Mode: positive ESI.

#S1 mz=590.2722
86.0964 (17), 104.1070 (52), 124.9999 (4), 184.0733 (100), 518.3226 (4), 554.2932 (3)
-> Candidate ion formulas, none certain: C32H41NNaO8+ (79% of fragment height). If right, neutral C32H41NO8, [M+Na]+. If C32H41NNaO8+: fragment formulas: 184.0733 C10H11NNaO+, 104.1070 C5H14NO+, 86.0964 C5H12N+. Retention time: 13.7 min.

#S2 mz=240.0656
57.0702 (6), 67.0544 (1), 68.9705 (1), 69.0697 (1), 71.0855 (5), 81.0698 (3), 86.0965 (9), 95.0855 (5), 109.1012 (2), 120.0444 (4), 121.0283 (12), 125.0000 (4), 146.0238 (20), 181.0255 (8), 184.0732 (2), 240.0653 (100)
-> Small ions: 86.0965 C5H12N+, 57.0702 C4H9+. Retention time: 13.7 min.

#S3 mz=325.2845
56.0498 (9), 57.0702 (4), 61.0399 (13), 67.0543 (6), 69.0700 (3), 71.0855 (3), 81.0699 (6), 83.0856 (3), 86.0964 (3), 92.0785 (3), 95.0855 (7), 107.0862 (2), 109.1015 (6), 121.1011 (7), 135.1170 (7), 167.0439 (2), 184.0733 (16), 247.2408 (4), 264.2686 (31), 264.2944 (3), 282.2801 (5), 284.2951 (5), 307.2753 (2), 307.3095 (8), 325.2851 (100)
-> Precursor loses HNCO to 282.2801. Small ions: 135.1170 C10H15+, 121.1011 C9H13+, 109.1015 C8H13+, 95.0855 C7H11+, 86.0964 C5H12N+, 83.0856 C6H11+, 81.0699 C6H9+, 71.0855 C5H11+, 69.0700 C5H9+, 67.0543 C5H7+, 57.0702 C4H9+, 56.0498 C3H6N+. Retention time: 13.7 min.

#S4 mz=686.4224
86.0964 (10, C5H12N+), 104.1069 (83, C5H14NO+), 124.9999 (4), 184.0733 (100, C5H15NO4P+), 328.1141 (7), 341.3050 (8, C21H41O3+), 346.1259 (62, C11H25NO9P+), 686.4224 (50, precursor)
-> Likely formula C32H65NO12P ([M]+, ion C32H65NO12P+). Likely class: Glycerophospholipids. Confidence 0.71. Retention time: 13.8 min.
Candidates for C32H65NO12P [M]+, with the chance of each: CCCCCCCCCCCCCCCCCC(=O)OCC(COP(=O)(O)OCC[N+](C)(C)C)OC1OC(CO)C(O)C(O)C1O: 0.49 | something else: 0.51

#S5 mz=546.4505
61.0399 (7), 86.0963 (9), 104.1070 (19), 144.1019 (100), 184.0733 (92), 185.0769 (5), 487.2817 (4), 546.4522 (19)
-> Small ions: 144.1019 C7H14NO2+, 104.1070 C5H14NO+, 86.0963 C5H12N+. Retention time: 13.8 min.

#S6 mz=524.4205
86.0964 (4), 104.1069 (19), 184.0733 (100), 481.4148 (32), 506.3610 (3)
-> Precursor loses HNCO to 481.4148. Small ions: 104.1069 C5H14NO+. Retention time: 13.9 min.

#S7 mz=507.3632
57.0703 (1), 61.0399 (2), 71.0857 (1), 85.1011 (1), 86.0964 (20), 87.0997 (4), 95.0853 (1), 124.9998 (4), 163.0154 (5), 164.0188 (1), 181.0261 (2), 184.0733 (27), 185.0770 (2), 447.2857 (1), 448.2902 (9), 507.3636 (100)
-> Tentatively the lipid LPC O-18:2 (C26H52NO6P, [M+H]+). What was isolated is the M+1 isotope of that ion. Confidence 0.55. Retention time: 13.9 min.

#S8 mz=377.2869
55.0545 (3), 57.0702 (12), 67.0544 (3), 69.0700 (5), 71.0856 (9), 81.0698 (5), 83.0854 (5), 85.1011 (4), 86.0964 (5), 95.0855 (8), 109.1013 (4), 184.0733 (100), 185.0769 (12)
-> Small ions: 95.0855 C7H11+, 71.0856 C5H11+, 57.0702 C4H9+. Retention time: 13.9 min.

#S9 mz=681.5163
86.0964 (7, C5H12N+), 104.1070 (7, C5H14NO+), 184.0733 (100, C5H15NO4P+), 480.4401 (3), 604.4340 (15, C32H63NO7P+ loss of C3H11NO), 663.5068 (11, C35H72N2O7P+ loss of H2O)
-> Likely formula C35H70NO8P ([M+NH4]+, ion C35H74N2O8P+). Confidence 0.80. Retention time: 14.0 min.

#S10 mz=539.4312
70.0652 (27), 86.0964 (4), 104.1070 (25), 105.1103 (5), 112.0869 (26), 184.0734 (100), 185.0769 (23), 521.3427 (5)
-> Small ions: 112.0869 C5H10N3+, 104.1070 C5H14NO+, 70.0652 C4H8N+. Retention time: 14.1 min.

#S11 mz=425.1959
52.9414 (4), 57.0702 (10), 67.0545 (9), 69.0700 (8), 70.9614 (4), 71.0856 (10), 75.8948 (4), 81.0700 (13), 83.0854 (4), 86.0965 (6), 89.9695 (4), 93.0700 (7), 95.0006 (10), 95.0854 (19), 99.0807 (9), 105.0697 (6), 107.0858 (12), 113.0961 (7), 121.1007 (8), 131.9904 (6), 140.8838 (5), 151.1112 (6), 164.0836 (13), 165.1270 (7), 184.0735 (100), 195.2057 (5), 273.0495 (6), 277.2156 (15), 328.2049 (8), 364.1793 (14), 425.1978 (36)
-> Small ions: 165.1270 C11H17O+, 151.1112 C10H15O+, 121.1007 C9H13+, 113.0961 C7H13O+, 107.0858 C8H11+, 105.0697 C8H9+, 99.0807 C6H11O+, 95.0854 C7H11+, 93.0700 C7H9+, 86.0965 C5H12N+, 81.0700 C6H9+, 71.0856 C5H11+, 69.0700 C5H9+, 67.0545 C5H7+, 57.0702 C4H9+. Retention time: 14.3 min.

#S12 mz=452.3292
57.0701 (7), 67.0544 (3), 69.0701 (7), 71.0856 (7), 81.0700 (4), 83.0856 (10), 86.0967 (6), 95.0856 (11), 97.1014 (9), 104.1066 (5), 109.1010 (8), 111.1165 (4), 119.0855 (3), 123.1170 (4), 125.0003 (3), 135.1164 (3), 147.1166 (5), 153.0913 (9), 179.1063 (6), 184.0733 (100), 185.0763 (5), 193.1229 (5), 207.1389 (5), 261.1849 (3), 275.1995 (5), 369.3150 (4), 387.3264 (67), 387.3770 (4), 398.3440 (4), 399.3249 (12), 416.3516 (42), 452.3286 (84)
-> Small ions: 153.0913 C9H13O2+, 147.1166 C11H15+, 109.1010 C8H13+, 97.1014 C7H13+, 95.0856 C7H11+, 86.0967 C5H12N+, 83.0856 C6H11+, 71.0856 C5H11+, 69.0701 C5H9+, 57.0701 C4H9+. Retention time: 14.4 min.

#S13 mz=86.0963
56.0498 (10, C3H6N+ loss of C2H6), 58.0654 (4, C3H8N+ loss of C2H4), 70.0653 (3), 71.0730 (78), 86.0964 (100, precursor)
-> The ion is C5H12N+. This scan alone may not settle the call. Confidence 0.98. Retention time: 14.4 min.

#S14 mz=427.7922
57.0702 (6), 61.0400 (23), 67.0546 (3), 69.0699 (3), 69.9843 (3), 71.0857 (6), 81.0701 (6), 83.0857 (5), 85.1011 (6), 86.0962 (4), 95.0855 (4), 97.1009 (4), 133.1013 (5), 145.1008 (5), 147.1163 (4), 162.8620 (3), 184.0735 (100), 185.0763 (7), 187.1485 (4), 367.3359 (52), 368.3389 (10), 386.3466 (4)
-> Small ions: 145.1008 C11H13+, 85.1011 C6H13+, 81.0701 C6H9+, 71.0857 C5H11+, 57.0702 C4H9+. Retention time: 14.6 min.

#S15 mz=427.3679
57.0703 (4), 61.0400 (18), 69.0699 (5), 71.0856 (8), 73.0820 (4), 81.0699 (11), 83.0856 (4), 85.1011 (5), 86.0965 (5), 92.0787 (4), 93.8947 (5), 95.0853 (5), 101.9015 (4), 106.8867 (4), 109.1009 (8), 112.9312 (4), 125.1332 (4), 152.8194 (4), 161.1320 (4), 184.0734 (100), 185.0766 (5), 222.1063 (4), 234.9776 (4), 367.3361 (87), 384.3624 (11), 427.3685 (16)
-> Precursor loses HNCO to 384.3624. Small ions: 109.1009 C8H13+, 95.0853 C7H11+, 81.0699 C6H9+, 71.0856 C5H11+, 69.0699 C5H9+. Retention time: 14.6 min.

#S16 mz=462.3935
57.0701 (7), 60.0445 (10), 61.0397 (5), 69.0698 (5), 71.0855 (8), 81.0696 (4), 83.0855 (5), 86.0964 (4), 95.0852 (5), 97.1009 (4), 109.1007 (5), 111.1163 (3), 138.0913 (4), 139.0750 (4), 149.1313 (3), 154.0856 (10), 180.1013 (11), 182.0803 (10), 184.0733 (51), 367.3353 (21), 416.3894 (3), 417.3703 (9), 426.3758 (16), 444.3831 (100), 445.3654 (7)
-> Precursor loses H2O to 444.3831. Small ions: 109.1007 C8H13+, 83.0855 C6H11+, 71.0855 C5H11+, 60.0445 C2H6NO+, 57.0701 C4H9+. Retention time: 14.8 min.

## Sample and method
Source: Homo sapiens
Material: serum
Method: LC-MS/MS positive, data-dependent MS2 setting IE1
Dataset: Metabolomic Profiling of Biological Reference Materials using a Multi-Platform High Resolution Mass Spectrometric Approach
